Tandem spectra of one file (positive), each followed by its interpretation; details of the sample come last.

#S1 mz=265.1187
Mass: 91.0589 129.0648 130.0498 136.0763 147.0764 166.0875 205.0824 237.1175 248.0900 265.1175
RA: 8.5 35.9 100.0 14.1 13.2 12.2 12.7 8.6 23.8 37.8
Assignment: Tentatively Phenylacetylglutamine, NC(=O)CCC(NC(=O)Cc1ccccc1)C(=O)O (C13H16N2O4, [M+H]+). Likely class: Carboxylic acids and derivatives. A better scan would help confirm this. (p = 0.52). RT 0.8 min.
Possible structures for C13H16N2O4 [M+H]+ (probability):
  Phenylacetylglutamine, NC(=O)CCC(NC(=O)Cc1ccccc1)C(=O)O, p=52%
  none of these, p=48%
Peak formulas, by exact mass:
  265.1175: C13H17N2O4+ (precursor)
  147.0764: C5H11N2O3+
  136.0763: C8H10NO+
  130.0498: C5H8NO3+

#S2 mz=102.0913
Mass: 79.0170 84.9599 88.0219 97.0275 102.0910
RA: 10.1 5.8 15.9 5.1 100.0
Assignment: Ion formula probably C5H12NO+. A better scan would help confirm this. RT 0.9 min.

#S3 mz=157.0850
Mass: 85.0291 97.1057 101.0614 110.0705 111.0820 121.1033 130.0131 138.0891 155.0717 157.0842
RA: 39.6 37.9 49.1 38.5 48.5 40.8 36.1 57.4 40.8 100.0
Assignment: Fragments with one fitting formula: 110.0705 C5H8N3+, 85.0291 C4H5O2+. RT 0.9 min.

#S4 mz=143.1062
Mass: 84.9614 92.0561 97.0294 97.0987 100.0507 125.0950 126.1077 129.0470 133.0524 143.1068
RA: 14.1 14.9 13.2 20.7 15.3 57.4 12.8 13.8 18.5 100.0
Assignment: Ion formula probably C8H15O2+. RT 0.9 min.

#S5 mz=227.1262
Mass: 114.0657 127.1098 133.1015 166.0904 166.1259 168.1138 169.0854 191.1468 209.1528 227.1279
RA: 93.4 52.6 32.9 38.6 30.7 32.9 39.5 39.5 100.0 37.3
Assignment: The ion at 114.0657 would be the monomer if this is a proton-bound dimer. Fragments with one fitting formula: 133.1015 C10H13+, 114.0657 C4H8N3O+. RT 0.9 min.

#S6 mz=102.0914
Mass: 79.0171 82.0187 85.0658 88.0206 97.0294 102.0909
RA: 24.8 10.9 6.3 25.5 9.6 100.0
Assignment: Ion formula C5H12NO+; adduct and structure open. A better scan would help confirm this. RT 0.8 min.

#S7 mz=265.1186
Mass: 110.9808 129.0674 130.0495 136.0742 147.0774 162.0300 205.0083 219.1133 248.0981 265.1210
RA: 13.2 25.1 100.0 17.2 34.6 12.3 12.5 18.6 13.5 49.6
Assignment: Ion formula C13H17N2O4+; adduct and structure open. A better scan would help confirm this. RT 0.8 min.

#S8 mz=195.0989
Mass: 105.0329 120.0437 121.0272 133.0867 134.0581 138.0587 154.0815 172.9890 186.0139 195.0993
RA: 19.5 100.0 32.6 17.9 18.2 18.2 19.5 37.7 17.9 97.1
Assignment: Ion formula probably C9H16NaO3+. This ion alone may not settle the call. Much of the strong signal is not assigned to this ion. RT 0.9 min.

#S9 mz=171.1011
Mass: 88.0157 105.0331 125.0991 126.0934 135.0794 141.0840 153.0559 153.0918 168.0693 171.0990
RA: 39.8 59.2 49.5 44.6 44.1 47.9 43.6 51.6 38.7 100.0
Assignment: Mass differences fit 2 H2O to 135.0794. Fragments with one fitting formula: 153.0918 C9H13O2+. RT 0.9 min.

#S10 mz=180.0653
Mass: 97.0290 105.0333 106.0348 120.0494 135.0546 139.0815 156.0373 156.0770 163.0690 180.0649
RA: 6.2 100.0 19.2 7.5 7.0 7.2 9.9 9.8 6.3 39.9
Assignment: Ion formula C9H10NO3+; adduct and structure open. A better scan would help confirm this. (p = 0.98). RT 0.8 min.
Peak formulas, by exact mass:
  180.0649: C9H10NO3+ (precursor)
  105.0333: C7H5O+ (C2H5NO2 lost)
  97.0290: C5H5O2+ (C4H5NO lost)

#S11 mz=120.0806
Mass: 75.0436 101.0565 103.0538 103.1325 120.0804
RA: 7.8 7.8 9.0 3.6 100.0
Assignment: Ion formula C8H10N+; adduct and structure open. RT 0.9 min.

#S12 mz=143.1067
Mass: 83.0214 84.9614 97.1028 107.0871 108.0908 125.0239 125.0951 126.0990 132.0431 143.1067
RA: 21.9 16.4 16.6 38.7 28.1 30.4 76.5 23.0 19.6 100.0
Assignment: C8H15O2+; most likely C8H14O2 as [M+H]+. No structure assigned. RT 0.8 min.

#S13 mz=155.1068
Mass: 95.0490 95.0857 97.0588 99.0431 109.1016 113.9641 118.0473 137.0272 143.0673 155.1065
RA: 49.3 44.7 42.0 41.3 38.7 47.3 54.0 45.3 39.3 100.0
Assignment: C9H15O2+; most likely C9H14O2 as [M+H]+. No structure assigned. RT 0.9 min.

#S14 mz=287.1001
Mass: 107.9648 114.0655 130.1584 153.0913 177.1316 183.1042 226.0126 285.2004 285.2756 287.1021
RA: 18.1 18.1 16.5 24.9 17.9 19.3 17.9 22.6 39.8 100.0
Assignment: Ion formula probably C13H16N2NaO4+. This ion alone may not settle the call. Much of the strong signal is not assigned to this ion. RT 1.0 min.

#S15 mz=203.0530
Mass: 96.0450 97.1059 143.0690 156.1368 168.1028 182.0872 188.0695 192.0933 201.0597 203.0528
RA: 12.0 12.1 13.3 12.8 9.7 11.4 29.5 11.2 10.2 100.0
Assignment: Fragments with one fitting formula: 96.0450 C5H6NO+. RT 0.9 min.

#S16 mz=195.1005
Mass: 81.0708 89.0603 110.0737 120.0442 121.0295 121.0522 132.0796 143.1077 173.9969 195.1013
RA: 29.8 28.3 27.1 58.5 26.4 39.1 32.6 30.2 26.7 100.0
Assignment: Fragments with one fitting formula: 143.1077 C8H15O2+, 89.0603 C4H9O2+, 81.0708 C6H9+. RT 0.9 min.

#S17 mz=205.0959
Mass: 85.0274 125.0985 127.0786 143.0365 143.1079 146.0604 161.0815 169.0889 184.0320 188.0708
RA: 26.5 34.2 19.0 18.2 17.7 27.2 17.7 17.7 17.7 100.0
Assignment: Ion formula probably C11H13N2O2+. A better scan would help confirm this. Much of the strong signal is not assigned to this ion. RT 1.0 min.

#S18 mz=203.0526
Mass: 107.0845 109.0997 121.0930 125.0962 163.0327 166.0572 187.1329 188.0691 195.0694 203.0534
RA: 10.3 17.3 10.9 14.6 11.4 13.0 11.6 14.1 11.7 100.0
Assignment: Unassigned. RT 0.8 min.

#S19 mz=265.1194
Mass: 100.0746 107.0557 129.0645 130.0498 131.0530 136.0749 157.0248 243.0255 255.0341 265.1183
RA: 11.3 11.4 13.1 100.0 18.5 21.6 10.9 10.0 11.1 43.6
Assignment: [M+H]+ of C13H16N2O4; a weak lead is Phenylacetylglutamine, NC(=O)CCC(NC(=O)Cc1ccccc1)C(=O)O or something close to it. Likely class: Carboxylic acids and derivatives. (p = 0.58). RT 0.8 min.
Possible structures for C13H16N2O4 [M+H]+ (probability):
  Phenylacetylglutamine, NC(=O)CCC(NC(=O)Cc1ccccc1)C(=O)O, p=32%
  none of these, p=68%
Peak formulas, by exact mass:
  265.1183: C13H17N2O4+ (precursor)
  157.0248: C5H5N2O4+
  136.0749: C8H10NO+
  130.0498: C5H8NO3+
  100.0746: C5H10NO+

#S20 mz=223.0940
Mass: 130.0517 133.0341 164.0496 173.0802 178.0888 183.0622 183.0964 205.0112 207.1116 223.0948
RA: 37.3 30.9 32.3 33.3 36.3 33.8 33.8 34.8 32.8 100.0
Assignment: Ion formula probably C10H16NaO4+. A better scan would help confirm this. Much of the strong signal is not assigned to this ion. RT 0.9 min.

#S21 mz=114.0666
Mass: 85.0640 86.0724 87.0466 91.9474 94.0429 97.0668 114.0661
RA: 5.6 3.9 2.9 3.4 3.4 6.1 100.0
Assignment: Ion formula probably C4H8N3O+. RT 0.8 min.

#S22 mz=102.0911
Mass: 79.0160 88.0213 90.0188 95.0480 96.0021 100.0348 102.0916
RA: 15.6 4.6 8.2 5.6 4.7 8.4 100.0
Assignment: Ion formula probably C5H12NO+. RT 0.9 min.

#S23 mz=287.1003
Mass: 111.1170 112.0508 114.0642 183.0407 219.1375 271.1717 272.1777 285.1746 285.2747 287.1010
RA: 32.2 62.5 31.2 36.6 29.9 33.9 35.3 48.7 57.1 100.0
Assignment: Ion formula C13H16N2NaO4+; adduct and structure open. This ion alone may not settle the call. Much of the strong signal is not assigned to this ion. RT 0.9 min.

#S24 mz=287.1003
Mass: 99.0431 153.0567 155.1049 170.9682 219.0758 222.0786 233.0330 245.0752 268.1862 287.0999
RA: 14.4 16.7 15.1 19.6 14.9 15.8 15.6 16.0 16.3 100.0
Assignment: Ion formula C13H16N2NaO4+; adduct and structure open. This ion alone may not settle the call. RT 0.9 min.

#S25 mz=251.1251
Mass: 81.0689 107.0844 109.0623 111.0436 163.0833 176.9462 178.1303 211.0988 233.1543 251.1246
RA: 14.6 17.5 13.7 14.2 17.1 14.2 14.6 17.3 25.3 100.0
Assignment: Ion formula probably C12H20NaO4+. A better scan would help confirm this. RT 0.9 min.

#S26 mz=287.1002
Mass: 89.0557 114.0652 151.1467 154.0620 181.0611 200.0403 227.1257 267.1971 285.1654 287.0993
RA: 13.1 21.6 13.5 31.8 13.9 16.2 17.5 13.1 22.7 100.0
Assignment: Ion formula C13H16N2NaO4+; adduct and structure open. This ion alone may not settle the call. RT 0.9 min.

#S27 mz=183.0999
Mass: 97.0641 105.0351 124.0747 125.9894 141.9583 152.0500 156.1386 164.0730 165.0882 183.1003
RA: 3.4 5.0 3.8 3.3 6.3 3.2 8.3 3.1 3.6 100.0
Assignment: Ion formula probably C6H11N6O+. A better scan would help confirm this. RT 0.8 min.

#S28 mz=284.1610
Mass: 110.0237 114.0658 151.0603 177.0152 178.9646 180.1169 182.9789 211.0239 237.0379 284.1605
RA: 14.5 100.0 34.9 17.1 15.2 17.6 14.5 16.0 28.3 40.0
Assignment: Fragments with one fitting formula: 114.0658 C4H8N3O+, 110.0237 C5H4NO2+. RT 0.8 min.

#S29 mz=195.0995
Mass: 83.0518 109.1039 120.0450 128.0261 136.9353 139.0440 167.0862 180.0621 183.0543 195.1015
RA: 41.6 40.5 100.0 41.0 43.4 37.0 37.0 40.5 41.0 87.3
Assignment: Not annotated. RT 1.0 min.

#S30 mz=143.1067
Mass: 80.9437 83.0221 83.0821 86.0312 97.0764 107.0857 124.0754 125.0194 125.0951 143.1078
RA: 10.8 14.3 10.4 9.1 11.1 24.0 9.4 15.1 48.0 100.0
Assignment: C8H15O2+; most likely C8H14O2 as [M+H]+. No structure assigned. RT 0.8 min.

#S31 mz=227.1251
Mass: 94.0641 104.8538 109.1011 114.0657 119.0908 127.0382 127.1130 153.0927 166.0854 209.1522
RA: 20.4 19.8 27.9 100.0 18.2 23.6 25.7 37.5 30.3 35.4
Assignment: The ion at 114.0657 would be the monomer if this is a proton-bound dimer. Fragments with one fitting formula: 114.0657 C4H8N3O+. RT 0.8 min.

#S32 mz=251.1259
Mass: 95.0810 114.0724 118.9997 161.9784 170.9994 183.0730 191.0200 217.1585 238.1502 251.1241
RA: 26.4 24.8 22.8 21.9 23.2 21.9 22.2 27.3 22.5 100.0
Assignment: Ion formula probably C12H20NaO4+. A better scan would help confirm this. Much of the strong signal is not assigned to this ion. RT 0.9 min.

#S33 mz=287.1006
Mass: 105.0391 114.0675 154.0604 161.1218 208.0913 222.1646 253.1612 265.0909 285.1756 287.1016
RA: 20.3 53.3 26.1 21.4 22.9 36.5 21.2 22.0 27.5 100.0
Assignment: Ion formula C13H16N2NaO4+; adduct and structure open. This ion alone may not settle the call. Much of the strong signal is not assigned to this ion. RT 0.8 min.

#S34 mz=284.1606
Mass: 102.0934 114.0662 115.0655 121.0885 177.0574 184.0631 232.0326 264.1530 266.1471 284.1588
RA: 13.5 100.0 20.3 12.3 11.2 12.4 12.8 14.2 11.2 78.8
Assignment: Candidate ion formulas, none certain: C13H22N3O4+ (score 0.38, explains 49%). Mass differences fit HF to 264.1530. RT 0.9 min.

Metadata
Listed for the study as a whole: Homo sapiens, environmental samples
Acquired on: maXis
Preparation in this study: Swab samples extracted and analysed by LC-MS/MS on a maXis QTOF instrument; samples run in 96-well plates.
Material: house floor surface
Study: Amazon skin and environmental samples
MassIVE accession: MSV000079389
